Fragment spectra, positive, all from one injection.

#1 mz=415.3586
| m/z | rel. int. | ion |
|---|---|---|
| 83.0825 | 15 |  |
| 95.0849 | 22 |  |
| 97.0986 | 42 |  |
| 99.1221 | 14 |  |
| 111.1151 | 19 |  |
| 123.0777 | 13 |  |
| 125.1295 | 27 |  |
| 139.1471 | 28 |  |
| 151.0744 | 999 | C9H11O2+ |
| 152.0770 | 123 |  |
| 165.0944 | 38 |  |
| 175.0740 | 31 |  |
| 176.0843 | 36 |  |
| 177.0890 | 88 | C11H13O2+ |
| 191.1062 | 367 | C12H15O2+ |
| 192.1092 | 43 |  |
| 195.2061 | 17 |  |
| 205.1237 | 82 |  |
| 206.1246 | 22 |  |
| 255.2067 | 19 |  |
| 275.2052 | 16 |  |
| 415.3596 | 83 | C28H47O2+ (precursor) |
-> Best ion formula, uncertain: C28H47O2+. A better scan would help confirm this. RT 430 s.
Possible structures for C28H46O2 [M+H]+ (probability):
- dehydro-gamma-tocopherol, Cc1c(O)cc2c(c1C)OC(C)(CCCC(C)CCCC(C)CCCC(C)C)C=C2 10%
- CC(=CCCC1(C)CCc2cc(O)c(C)c(C)c2O1)CCCC(C)CCCC(C)C 6%
- CC(C)=CCCC(C)CCCC(C)CCCC1(C)CCc2cc(O)c(C)c(C)c2O1 6%
- CC(=CCCC(C)CCCC1(C)CCc2c(C)c(O)cc(C)c2O1)CCCC(C)C 4%
- CC(=CCCC(C)CCCC1(C)CCc2cc(O)c(C)c(C)c2O1)CCCC(C)C 4%
- something else 70%

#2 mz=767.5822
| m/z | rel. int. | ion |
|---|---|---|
| 109.1030 | 71 |  |
| 133.1004 | 68 | C10H13+ |
| 147.1152 | 114 | C11H15+ |
| 201.1639 | 83 | C15H21+ |
| 211.1454 | 69 |  |
| 213.1562 | 60 |  |
| 215.1741 | 65 |  |
| 235.1788 | 49 |  |
| 247.1657 | 74 |  |
| 309.2561 | 106 | C23H33+ |
| 337.2509 | 90 | C24H33O+ |
| 339.2619 | 69 |  |
| 355.2647 | 252 |  |
| 356.2646 | 77 |  |
| 357.2777 | 999 | C24H37O2+ |
| 358.2791 | 254 |  |
| 359.2845 | 62 |  |
| 373.2705 | 92 | C24H37O3+ |
| 713.5503 | 77 | C48H73O4+ loss of 3 H2O |
| 714.5438 | 48 |  |
| 729.5439 | 201 |  |
| 730.5611 | 120 |  |
-> C48H79O7+; most likely C48H78O7 as [M+H]+. No structure assigned. RT 431 s.
Possible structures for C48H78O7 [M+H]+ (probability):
- CC(CCC(=O)OC1CCC2(C)C(CCC3C2CC(O)C2(C)C(C(C)CCC(=O)O)CCC32)C1)C1CCC2C3CCC4CC(O)CCC4(C)C3CC(O)C12C 11%
- CC(CCC(=O)OC1CCC2(C)C(C1)CC(O)C1C2CCC2(C)C(C(C)CCC(=O)O)CCC12)C1CCC2C3C(O)CC4CC(O)CCC4(C)C3CCC12C 5%
- something else 84%

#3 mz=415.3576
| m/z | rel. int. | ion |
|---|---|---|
| 97.1009 | 19 |  |
| 111.1161 | 32 |  |
| 127.1388 | 22 |  |
| 145.1024 | 21 |  |
| 151.0744 | 999 | C9H11O2+ |
| 152.0778 | 87 |  |
| 165.0897 | 47 | C10H13O2+ |
| 177.0707 | 19 |  |
| 177.0891 | 69 | C11H13O2+ |
| 179.1083 | 23 |  |
| 191.1062 | 246 | C12H15O2+ |
| 192.1106 | 38 |  |
| 205.1248 | 35 |  |
| 219.1390 | 40 |  |
| 233.1613 | 16 |  |
| 255.2087 | 32 |  |
| 273.1916 | 30 |  |
| 273.2193 | 127 | C19H29O+ |
| 274.2227 | 18 |  |
| 327.2282 | 20 |  |
| 413.3533 | 20 |  |
| 415.3558 | 164 | C28H47O2+ (precursor) |
-> Best ion formula, uncertain: C28H47O2+. Likely class: Prenol lipids. RT 432 s.
Possible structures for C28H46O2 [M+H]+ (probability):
- CC(C)=CCCC(C)CCCC(C)CCCC1(C)CCc2cc(O)c(C)c(C)c2O1 28%
- CC(C)=CCCC(C)CCCC(C)CCCC1(C)CCc2c(C)c(O)cc(C)c2O1 13%
- something else 59%

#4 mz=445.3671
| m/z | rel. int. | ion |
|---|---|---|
| 83.0836 | 117 |  |
| 95.0862 | 51 |  |
| 121.0639 | 59 | C8H9O+ |
| 121.1034 | 53 |  |
| 136.0908 | 79 |  |
| 161.0987 | 43 |  |
| 163.1098 | 96 |  |
| 164.0817 | 185 | C10H12O2+• |
| 165.0899 | 999 | C10H13O2+ |
| 166.0916 | 59 |  |
| 176.0881 | 40 |  |
| 177.0919 | 83 |  |
| 189.0866 | 41 |  |
| 191.1088 | 44 |  |
| 205.1273 | 36 |  |
| 275.1984 | 53 | C18H27O2+ |
| 345.2802 | 43 |  |
| 371.2925 | 43 | C25H39O2+ loss of C4H10O |
| 409.3488 | 52 |  |
| 427.3614 | 282 |  |
| 428.3651 | 367 | C29H48O2+• |
| 429.3662 | 67 |  |
-> Best ion formula, uncertain: C29H49O3+. A better scan would help confirm this. RT 448 s.

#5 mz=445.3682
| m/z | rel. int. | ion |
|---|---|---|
| 83.0849 | 112 | C6H11+ |
| 105.0707 | 79 |  |
| 111.1178 | 58 |  |
| 116.0592 | 61 |  |
| 121.0633 | 72 | C8H9O+ |
| 133.1017 | 66 |  |
| 137.0972 | 138 |  |
| 149.0937 | 112 |  |
| 163.1100 | 103 | C11H15O+ |
| 164.0842 | 100 |  |
| 165.0905 | 999 | C10H13O2+ |
| 166.0946 | 168 |  |
| 175.0757 | 57 |  |
| 177.0907 | 103 | C11H13O2+ |
| 189.0886 | 68 |  |
| 190.0950 | 65 |  |
| 191.1036 | 75 |  |
| 205.1242 | 126 |  |
| 219.1380 | 62 | C14H19O2+ |
| 427.3528 | 320 | C29H47O2+ loss of H2O |
| 428.3623 | 580 | C29H48O2+• |
| 429.3722 | 127 |  |
-> C29H49O3+; most likely C29H48O3 as [M+H]+. No structure assigned. Likely class: Prenol lipids. RT 449 s.
Possible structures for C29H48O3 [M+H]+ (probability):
- Cc1c(C)c2c(c(C)c1O)CC(=O)C(C)(CCCC(C)CCCC(C)CCCC(C)C)O2 4%
- Cc1c(C)c2c(c(C)c1O)CCC(C)(CCCC(C)CCCC(C)CCCC(C)C=O)O2 (in silico) 3%
- Cc1c(C)c2c(c(C)c1O)CCC(C)(CCCC(C)CCCC(C)CCCC1(C)CO1)O2 (in silico) 3%
- something else 90%

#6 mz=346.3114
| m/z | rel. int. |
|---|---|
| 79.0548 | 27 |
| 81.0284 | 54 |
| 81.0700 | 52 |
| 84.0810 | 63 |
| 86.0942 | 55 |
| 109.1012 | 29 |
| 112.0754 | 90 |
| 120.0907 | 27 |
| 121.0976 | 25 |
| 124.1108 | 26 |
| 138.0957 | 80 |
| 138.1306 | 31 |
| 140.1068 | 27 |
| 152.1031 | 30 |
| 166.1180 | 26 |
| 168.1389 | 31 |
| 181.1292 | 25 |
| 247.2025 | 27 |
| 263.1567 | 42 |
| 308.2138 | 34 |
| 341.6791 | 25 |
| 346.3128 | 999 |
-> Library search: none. No confident formula. Fragments with one fitting formula: 140.1068 C8H14NO+, 124.1108 C8H14N+, 112.0754 C6H10NO+, 109.1012 C8H13+, 84.0810 C5H10N+, 81.0700 C6H9+, 79.0548 C6H7+. Possible markers: 84.0810 (lysine or pipecolate immonium). RT 450 s.

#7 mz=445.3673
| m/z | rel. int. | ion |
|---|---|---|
| 83.0839 | 93 |  |
| 97.1025 | 91 |  |
| 109.0977 | 72 |  |
| 119.0845 | 63 | C9H11+ |
| 137.0932 | 131 |  |
| 149.0941 | 86 |  |
| 159.0812 | 68 |  |
| 164.0507 | 86 |  |
| 164.0779 | 72 |  |
| 165.0896 | 999 | C10H13O2+ |
| 166.0991 | 73 |  |
| 189.0892 | 54 | C12H13O2+ |
| 189.1259 | 75 | C13H17O+ |
| 191.1061 | 81 | C12H15O2+ |
| 205.1177 | 111 |  |
| 219.1383 | 107 |  |
| 219.1772 | 66 |  |
| 231.1277 | 88 |  |
| 232.1460 | 54 |  |
| 427.3578 | 306 |  |
| 428.3636 | 530 | C29H48O2+• |
| 429.3659 | 90 |  |
-> Composition C29H49O3+; not identified further. A better scan would help confirm this. RT 451 s.

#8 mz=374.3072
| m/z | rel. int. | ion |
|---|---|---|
| 77.0361 | 64 |  |
| 85.0637 | 76 | C5H9O+ |
| 93.0307 | 58 |  |
| 103.0312 | 88 |  |
| 107.0828 | 61 |  |
| 110.0598 | 999 | C6H8NO+ |
| 111.0610 | 85 |  |
| 111.1149 | 49 |  |
| 112.0619 | 100 |  |
| 125.1368 | 64 |  |
| 135.1160 | 116 | C10H15+ |
| 163.1481 | 55 | C12H19+ |
| 192.0992 | 55 |  |
| 247.2393 | 52 | C18H31+ |
| 248.2057 | 70 |  |
| 331.2743 | 107 |  |
| 332.2567 | 97 | C21H34NO2+ loss of C3H6 |
| 338.2698 | 97 |  |
| 356.2963 | 79 |  |
| 357.2877 | 70 |  |
| 372.3277 | 70 |  |
| 374.3062 | 965 | C24H40NO2+ (precursor) |
-> C24H40NO2+; most likely C24H39NO2 as [M+H]+. No structure assigned. A better scan would help confirm this. RT 451 s.

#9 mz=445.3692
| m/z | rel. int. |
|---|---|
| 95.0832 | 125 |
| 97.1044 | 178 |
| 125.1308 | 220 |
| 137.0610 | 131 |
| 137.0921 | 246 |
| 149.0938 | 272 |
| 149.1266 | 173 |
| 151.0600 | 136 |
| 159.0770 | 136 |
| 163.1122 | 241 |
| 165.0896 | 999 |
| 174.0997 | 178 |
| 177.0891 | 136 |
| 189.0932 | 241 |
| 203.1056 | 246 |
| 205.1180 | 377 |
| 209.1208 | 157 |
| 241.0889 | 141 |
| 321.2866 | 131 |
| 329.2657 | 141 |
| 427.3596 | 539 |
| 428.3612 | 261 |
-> Best ion formula, uncertain: C29H49O3+. A better scan would help confirm this. Some main peaks are unassigned, so the spectrum may be mixed. RT 452 s.

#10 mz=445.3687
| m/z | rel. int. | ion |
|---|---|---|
| 95.0849 | 42 | C7H11+ |
| 97.0977 | 35 |  |
| 122.0704 | 67 |  |
| 135.0791 | 39 |  |
| 137.0980 | 53 |  |
| 141.0709 | 36 |  |
| 147.0773 | 42 |  |
| 149.0939 | 89 |  |
| 163.1128 | 92 |  |
| 164.0810 | 77 |  |
| 165.0905 | 999 | C10H13O2+ |
| 166.0929 | 77 |  |
| 191.1059 | 48 | C12H15O2+ |
| 201.0813 | 28 |  |
| 203.1073 | 48 |  |
| 203.1451 | 38 |  |
| 205.1218 | 128 | C13H17O2+ |
| 231.1356 | 68 | C15H19O2+ |
| 427.3563 | 102 | C29H47O2+ loss of H2O |
| 428.3606 | 31 |  |
| 429.3632 | 41 |  |
| 445.3711 | 52 |  |
-> Best ion formula, uncertain: C29H49O3+. Likely class: Prenol lipids. RT 455 s.
Possible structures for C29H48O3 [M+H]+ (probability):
- Cc1c(C)c2c(c(C)c1O)CC(=O)C(C)(CCCC(C)CCCC(C)CCCC(C)C)O2 7%
- Cc1c(C)c2c(c(C)c1O)CCC(C)(CCCC(C)CCCC(C)CCCC1(C)CO1)O2 (in silico) 6%
- Cc1c(C)c2c(c(C)c1O)CCC(C)(CCCC(C)CCCC(C)CCCC(C)C=O)O2 (in silico) 5%
- something else 82%

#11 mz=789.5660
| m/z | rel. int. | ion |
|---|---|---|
| 137.1272 | 17 |  |
| 148.1202 | 16 |  |
| 185.1298 | 15 |  |
| 211.1493 | 15 |  |
| 235.1364 | 17 |  |
| 235.1735 | 15 |  |
| 247.1654 | 13 | C14H24NaO2+ |
| 253.1991 | 14 |  |
| 318.1360 | 13 |  |
| 357.2798 | 33 |  |
| 358.2751 | 29 |  |
| 397.1962 | 16 | C22H30NaO5+ |
| 397.2712 | 198 |  |
| 398.2735 | 42 |  |
| 399.2828 | 18 | C24H40NaO3+ |
| 415.2838 | 226 | C26H39O4+ |
| 416.2900 | 40 |  |
| 433.2917 | 31 |  |
| 566.3840 | 17 |  |
| 785.5912 | 14 |  |
| 787.5580 | 15 |  |
| 789.5622 | 999 | C48H78NaO7+ (precursor) |
-> Best ion formula, uncertain: C48H78NaO7+. A better scan would help confirm this. RT 455 s.
Possible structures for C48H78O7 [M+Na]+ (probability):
- CC(CCC(=O)O)C1CCC2C3C(O)CC4CC(OC(=O)CCC(C)C5CCC6C7CCC8CC(O)CCC8(C)C7CC(O)C56C)CCC4(C)C3CCC12C 3%
- CC(CCC(=O)OC1CCC2(C)C(C1)CC(O)C1C2CCC2(C)C(C(C)CCC(=O)O)CCC12)C1CCC2C3C(O)CC4CC(O)CCC4(C)C3CCC12C 3%
- CC(CCC(=O)OC1CCC2(C)C(CCC3C2CC(O)C2(C)C(C(C)CCC(=O)O)CCC32)C1)C1CCC2C3CCC4CC(O)CCC4(C)C3CC(O)C12C 3%
- CC(CCC(=O)OC1CC2C(CCC3CC(O)CCC32C)C2CCC(C(C)CCC(=O)O)C12C)C1CCC2C3CCC4CC(O)CCC4(C)C3CC(O)C12C 3%
- something else 88%

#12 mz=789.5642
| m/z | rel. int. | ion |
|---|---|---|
| 121.0977 | 9 |  |
| 124.0845 | 7 |  |
| 145.0992 | 7 |  |
| 163.1443 | 8 |  |
| 172.9744 | 7 |  |
| 191.1081 | 8 |  |
| 201.1346 | 7 |  |
| 248.1725 | 11 |  |
| 321.2531 | 8 |  |
| 357.2859 | 30 |  |
| 358.2794 | 42 |  |
| 397.2728 | 194 | C26H37O3+ |
| 398.2775 | 19 |  |
| 415.2815 | 189 |  |
| 416.2884 | 49 |  |
| 417.2803 | 20 |  |
| 433.3014 | 9 |  |
| 445.3334 | 7 |  |
| 786.5570 | 7 |  |
| 787.5461 | 12 |  |
| 787.5879 | 13 |  |
| 789.5653 | 999 | C48H78NaO7+ (precursor) |
-> Likely CC(CCC(=O)O)C1CCC2C3C(O)CC4CC(OC(=O)CCC(C)C5CCC6C7CCC8CC(O)CCC8(C)C7CC(O)C56C)CCC4(C)C3CCC12C or a close isomer (C48H78O7, [M+Na]+). Likely class: Steroids and steroid derivatives. RT 455 s.
Possible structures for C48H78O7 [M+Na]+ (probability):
- CC(CCC(=O)O)C1CCC2C3C(O)CC4CC(OC(=O)CCC(C)C5CCC6C7CCC8CC(O)CCC8(C)C7CC(O)C56C)CCC4(C)C3CCC12C 17%
- CC(CCC(=O)OC1CCC2(C)C(CCC3C2CC(O)C2(C)C(C(C)CCC(=O)O)CCC32)C1)C1CCC2C3CCC4CC(O)CCC4(C)C3CC(O)C12C 10%
- CC(CCC(=O)OC1CCC2(C)C(C1)CC(O)C1C2CCC2(C)C(C(C)CCC(=O)O)CCC12)C1CCC2C3C(O)CC4CC(O)CCC4(C)C3CCC12C 7%
- CC(CCC(=O)OC1CC2CC(O)CCC2(C)C2CCC3(C)C(C(C)CCC(=O)O)CCC3C12)C1CCC2C3C(O)CC4CC(O)CCC4(C)C3CCC12C 4%
- CC(CCC(=O)OC1CCC2(C)C(CCC3C2CC(O)C2(C)C(C(C)CCC(=O)O)CCC32)C1)C1CCC2C3C(O)CC4CC(O)CCC4(C)C3CCC12C 3%
- something else 59%

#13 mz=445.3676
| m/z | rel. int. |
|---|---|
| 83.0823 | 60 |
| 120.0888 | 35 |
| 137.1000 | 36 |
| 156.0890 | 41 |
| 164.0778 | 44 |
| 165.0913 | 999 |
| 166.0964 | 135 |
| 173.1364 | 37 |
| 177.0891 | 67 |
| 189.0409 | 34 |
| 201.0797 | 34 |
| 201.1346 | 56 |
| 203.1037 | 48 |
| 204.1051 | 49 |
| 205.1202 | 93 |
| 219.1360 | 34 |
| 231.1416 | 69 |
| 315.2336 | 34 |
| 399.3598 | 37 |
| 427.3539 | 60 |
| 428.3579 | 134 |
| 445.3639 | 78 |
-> C29H49O3+; most likely C29H48O3 as [M+H]+. No structure assigned. RT 456 s.

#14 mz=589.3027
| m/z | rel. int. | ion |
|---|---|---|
| 183.0917 | 30 |  |
| 184.1068 | 28 |  |
| 185.1060 | 26 |  |
| 197.1073 | 20 |  |
| 212.0961 | 25 |  |
| 213.1022 | 36 |  |
| 213.1381 | 36 |  |
| 214.1478 | 41 |  |
| 227.1183 | 59 |  |
| 229.1320 | 36 |  |
| 241.1348 | 39 |  |
| 242.1381 | 32 |  |
| 243.1454 | 20 |  |
| 273.1246 | 24 |  |
| 273.1604 | 120 |  |
| 288.1486 | 98 | C19H18N3+ |
| 289.1483 | 25 |  |
| 299.1381 | 23 |  |
| 300.1395 | 21 |  |
| 301.1547 | 999 | C17H21N2O3+ |
| 302.1574 | 138 |  |
| 589.3014 | 42 | C33H41N4O6+ (precursor) |
-> Best ion formula, uncertain: C33H41N4O6+. RT 456 s.

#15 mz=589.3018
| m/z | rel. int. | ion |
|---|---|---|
| 183.0879 | 16 |  |
| 184.0998 | 20 |  |
| 197.0707 | 18 |  |
| 198.0789 | 17 |  |
| 199.1210 | 29 |  |
| 213.1021 | 18 |  |
| 213.1405 | 39 |  |
| 214.1443 | 24 |  |
| 227.1162 | 35 |  |
| 241.1333 | 24 |  |
| 242.1412 | 29 |  |
| 259.1450 | 25 |  |
| 273.1244 | 32 |  |
| 273.1596 | 88 | C16H21N2O2+ |
| 286.1295 | 19 |  |
| 288.1465 | 131 | C19H18N3+ |
| 299.1402 | 28 |  |
| 301.1547 | 999 | C17H21N2O3+ |
| 302.1575 | 137 |  |
| 303.1619 | 21 |  |
| 586.2864 | 14 |  |
| 589.2973 | 47 | C33H41N4O6+ (precursor) |
-> Best ion formula, uncertain: C33H41N4O6+. RT 456 s.

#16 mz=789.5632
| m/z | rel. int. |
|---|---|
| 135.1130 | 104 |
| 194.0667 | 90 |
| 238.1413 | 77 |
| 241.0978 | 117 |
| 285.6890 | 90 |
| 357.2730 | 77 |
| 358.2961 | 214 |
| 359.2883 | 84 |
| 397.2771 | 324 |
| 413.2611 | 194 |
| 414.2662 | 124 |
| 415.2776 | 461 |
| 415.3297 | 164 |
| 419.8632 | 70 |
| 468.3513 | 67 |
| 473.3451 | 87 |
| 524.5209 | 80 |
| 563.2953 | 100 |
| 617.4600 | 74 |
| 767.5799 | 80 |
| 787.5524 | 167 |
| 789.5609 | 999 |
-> Best ion formula, uncertain: C48H78NaO7+. A better scan would help confirm this. RT 457 s.

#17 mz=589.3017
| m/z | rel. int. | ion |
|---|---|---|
| 122.1014 | 24 |  |
| 146.0582 | 26 |  |
| 188.1518 | 24 |  |
| 200.0706 | 28 |  |
| 210.0914 | 28 |  |
| 211.0860 | 53 | C13H11N2O+ |
| 213.1071 | 27 |  |
| 213.1385 | 32 |  |
| 227.1129 | 27 |  |
| 241.1311 | 43 | C15H17N2O+ |
| 242.1354 | 44 |  |
| 255.1591 | 27 |  |
| 259.1467 | 41 | C20H19+ |
| 273.1191 | 32 |  |
| 273.1596 | 142 | C16H21N2O2+ |
| 274.1605 | 32 |  |
| 287.1447 | 34 |  |
| 288.1488 | 72 | C19H18N3+ |
| 299.1347 | 31 |  |
| 301.1542 | 999 | C17H21N2O3+ |
| 302.1579 | 135 |  |
| 587.4362 | 49 |  |
-> C33H41N4O6+; most likely C33H40N4O6 as [M+H]+. No structure assigned. RT 458 s.
Possible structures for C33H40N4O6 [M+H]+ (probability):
- CCC1=C(C)C(=Cc2[nH]c(Cc3[nH]c(C=C4NC(=O)C(CC)=C4C)c(C)c3CCC(=O)O)c(CCC(=O)O)c2C)NC1=O 25%
- CCC1=C(C)C(=Cc2[nH]c(Cc3[nH]c(C=C4NC(=O)C(C)=C4CC)c(C)c3CCC(=O)O)c(CCC(=O)O)c2C)NC1=O 20%
- CCC1=C(C)C(=O)N=C1Cc1[nH]c(Cc2[nH]c(CC3=NC(=O)C(C)=C3CC)c(C)c2CCC(=O)O)c(CCC(=O)O)c1C 6%
- CCC1=C(C)C(=O)NC1=Cc1[nH]c(Cc2[nH]c(CC3=NC(=O)C(C)=C3CC)c(CCC(=O)O)c2C)c(C)c1CCC(=O)O 4%
- something else 45%

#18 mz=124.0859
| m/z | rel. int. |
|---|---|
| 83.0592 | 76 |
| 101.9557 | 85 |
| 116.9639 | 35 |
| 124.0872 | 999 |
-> Composition C6H10N3+; not identified further. A better scan would help confirm this. RT 461 s.

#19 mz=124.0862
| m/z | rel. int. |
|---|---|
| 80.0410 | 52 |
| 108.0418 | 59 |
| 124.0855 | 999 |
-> Composition C6H10N3+; not identified further. A better scan would help confirm this. RT 463 s.

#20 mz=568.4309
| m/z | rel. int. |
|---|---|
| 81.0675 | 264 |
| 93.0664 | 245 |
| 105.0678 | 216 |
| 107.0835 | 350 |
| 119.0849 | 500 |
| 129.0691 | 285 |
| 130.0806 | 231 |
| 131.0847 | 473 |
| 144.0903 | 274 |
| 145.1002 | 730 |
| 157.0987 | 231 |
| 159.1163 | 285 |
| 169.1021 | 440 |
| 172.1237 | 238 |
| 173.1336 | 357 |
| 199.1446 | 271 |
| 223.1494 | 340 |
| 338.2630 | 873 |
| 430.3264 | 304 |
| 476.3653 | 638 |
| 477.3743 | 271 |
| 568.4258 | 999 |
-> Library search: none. No confident formula. Fragments with one fitting formula: 159.1163 C12H15+, 145.1002 C11H13+, 131.0847 C10H11+, 129.0691 C10H9+, 119.0849 C9H11+. RT 468 s.

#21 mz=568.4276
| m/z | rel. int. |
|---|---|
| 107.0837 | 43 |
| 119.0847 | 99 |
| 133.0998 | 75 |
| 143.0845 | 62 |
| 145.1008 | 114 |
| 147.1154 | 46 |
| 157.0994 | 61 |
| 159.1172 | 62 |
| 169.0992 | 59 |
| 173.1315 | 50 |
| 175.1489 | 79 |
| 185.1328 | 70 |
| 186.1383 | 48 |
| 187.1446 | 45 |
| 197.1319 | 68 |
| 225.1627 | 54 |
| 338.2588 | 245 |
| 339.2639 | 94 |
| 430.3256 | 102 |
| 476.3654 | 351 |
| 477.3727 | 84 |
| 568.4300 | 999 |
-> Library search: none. No confident formula. Fragments with one fitting formula: 173.1315 C13H17+, 147.1154 C11H15+, 145.1008 C11H13+, 143.0845 C11H11+, 133.0998 C10H13+, 119.0847 C9H11+. RT 469 s.

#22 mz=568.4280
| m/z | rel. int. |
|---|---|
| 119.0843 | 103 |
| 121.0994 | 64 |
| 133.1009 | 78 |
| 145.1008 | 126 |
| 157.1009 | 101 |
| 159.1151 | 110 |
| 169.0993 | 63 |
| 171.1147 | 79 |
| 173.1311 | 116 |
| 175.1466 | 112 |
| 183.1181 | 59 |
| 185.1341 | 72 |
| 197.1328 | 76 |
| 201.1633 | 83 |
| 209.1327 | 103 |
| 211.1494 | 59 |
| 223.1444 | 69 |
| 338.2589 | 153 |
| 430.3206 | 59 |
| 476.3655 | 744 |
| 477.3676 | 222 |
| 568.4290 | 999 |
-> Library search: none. No confident formula. Fragments with one fitting formula: 173.1311 C13H17+, 157.1009 C12H13+, 145.1008 C11H13+, 133.1009 C10H13+, 119.0843 C9H11+. RT 470 s.

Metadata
Species: Homo sapiens
MS platform: maXis
Sample: material: feces; method: reverse phase C18, ESI positive, maXis II; clinical group: healthy; extract: methanol-water (1:1)
Study: twin study
